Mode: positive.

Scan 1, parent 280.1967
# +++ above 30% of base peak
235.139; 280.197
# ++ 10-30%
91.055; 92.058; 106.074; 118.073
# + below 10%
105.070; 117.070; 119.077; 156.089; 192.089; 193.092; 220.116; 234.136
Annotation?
Precursor loses C2H7N to 235.139. Elutes at 4.8 min.

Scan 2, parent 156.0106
# +++ above 30% of base peak
92.050 [C6H6N+ (loss of O2S)]; 108.045 [C6H6NO+ (loss of OS)]; 110.060
# + below 10%
80.050; 84.960; 90.948; 94.902; 96.045 [C5H6NO+ (loss of COS)]; 113.964 [C3NO2S+ (loss of C3H6)]; 114.055; 114.966; 128.107; 156.012 [C6H6NO2S+ (precursor)]
What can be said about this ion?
Likely formula C6H5NO2S ([M+H]+, ion C6H6NO2S+). Confidence 0.84. Elutes at 3.4 min.

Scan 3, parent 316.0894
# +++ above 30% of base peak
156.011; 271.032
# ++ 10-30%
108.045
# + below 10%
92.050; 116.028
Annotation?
Precursor loses C2H7N to 271.032. Elutes at 3.4 min.

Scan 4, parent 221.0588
# +++ above 30% of base peak
186.090 [C10H10N4+•]; 221.059 [C10H10ClN4+ (precursor)]
# ++ 10-30%
185.082 [C10H9N4+ (loss of HCl)]
# + below 10%
90.977; 107.061; 108.069 [C6H8N2+•]; 169.063
Which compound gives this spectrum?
Likely formula C10H9ClN4 ([M+H]+, ion C10H10ClN4+). Confidence 0.76. Elutes at 3.8 min.
Ranked candidates for C10H9ClN4 [M+H]+: 4-N-(6-chloropyridazin-3-yl)benzene-1,4-diamine, Nc1ccc(Nc2ccc(Cl)nn2)cc1: 0.22 | Nc1ccc(Nc2nccc(Cl)n2)cc1 (in silico): 0.03 | other: 0.75

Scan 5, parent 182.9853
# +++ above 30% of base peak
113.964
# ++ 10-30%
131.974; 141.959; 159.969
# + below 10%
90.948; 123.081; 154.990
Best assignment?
Likely inorganic or metal-containing ion. Confidence 0.80. Elutes at 4.9 min.

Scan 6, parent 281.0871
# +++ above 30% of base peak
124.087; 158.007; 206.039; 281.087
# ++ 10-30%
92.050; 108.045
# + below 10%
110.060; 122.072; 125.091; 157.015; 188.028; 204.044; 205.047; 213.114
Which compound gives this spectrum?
No annotation. Elutes at 3.4 min.

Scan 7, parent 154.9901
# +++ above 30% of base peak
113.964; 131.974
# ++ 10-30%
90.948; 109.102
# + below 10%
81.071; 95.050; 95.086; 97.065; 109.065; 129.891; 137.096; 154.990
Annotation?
Likely iron adduct ion: FeC4H7N2O+. Confidence 0.92. Elutes at 5.1 min.

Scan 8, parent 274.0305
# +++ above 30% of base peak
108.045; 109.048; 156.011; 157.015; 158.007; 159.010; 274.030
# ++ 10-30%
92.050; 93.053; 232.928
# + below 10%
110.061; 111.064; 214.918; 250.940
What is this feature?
Unassigned. Elutes at 3.4 min.

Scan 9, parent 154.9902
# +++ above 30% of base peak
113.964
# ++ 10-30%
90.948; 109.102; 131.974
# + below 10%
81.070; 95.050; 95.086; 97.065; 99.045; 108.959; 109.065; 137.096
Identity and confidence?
Likely iron adduct ion: FeC4H7N2O+. Confidence 0.92. Elutes at 4.5 min.

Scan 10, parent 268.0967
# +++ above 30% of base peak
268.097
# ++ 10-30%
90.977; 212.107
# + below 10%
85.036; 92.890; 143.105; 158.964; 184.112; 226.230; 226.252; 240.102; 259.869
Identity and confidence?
Best ion formula, uncertain: C16H14NO3+. Elutes at 5.5 min.

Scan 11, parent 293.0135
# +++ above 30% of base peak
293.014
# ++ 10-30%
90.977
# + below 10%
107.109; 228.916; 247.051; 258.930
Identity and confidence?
Ion formula C9H10N4NaO2S2+; adduct and structure open. Another ion of the same compound would help confirm this. Elutes at 3.6 min.

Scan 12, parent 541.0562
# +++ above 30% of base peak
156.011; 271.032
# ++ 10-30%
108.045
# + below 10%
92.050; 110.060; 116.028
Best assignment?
Possibly a dimer of the ion at 271.032. Elutes at 3.4 min.

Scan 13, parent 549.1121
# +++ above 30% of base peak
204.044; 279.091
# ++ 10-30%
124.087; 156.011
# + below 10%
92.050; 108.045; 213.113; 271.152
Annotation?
Unassigned. Elutes at 3.4 min.

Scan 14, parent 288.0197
# +++ above 30% of base peak
108.045 [C6H6NO+]; 109.048; 156.011 [C6H6NO2S+]; 157.015; 288.020 [C10H11ClN3O3S+ (precursor)]
# ++ 10-30%
92.050 [C6H6N+]; 93.053; 158.007; 159.010 [C4H5N3O2S+•]
# + below 10%
110.060 [C6H8NO+]; 111.064; 132.014; 133.018
What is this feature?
Ion formula C10H11ClN3O3S+; adduct and structure open. Confidence 0.92. Elutes at 3.7 min.

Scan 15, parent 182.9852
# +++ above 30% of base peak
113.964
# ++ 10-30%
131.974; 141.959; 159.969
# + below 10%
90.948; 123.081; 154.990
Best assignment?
Likely inorganic or metal-containing ion. Confidence 0.80. Elutes at 4.3 min.

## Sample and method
MS platform: Q Exactive
Run type: pooled QC
Method: DDA acquisition, positive mode
Data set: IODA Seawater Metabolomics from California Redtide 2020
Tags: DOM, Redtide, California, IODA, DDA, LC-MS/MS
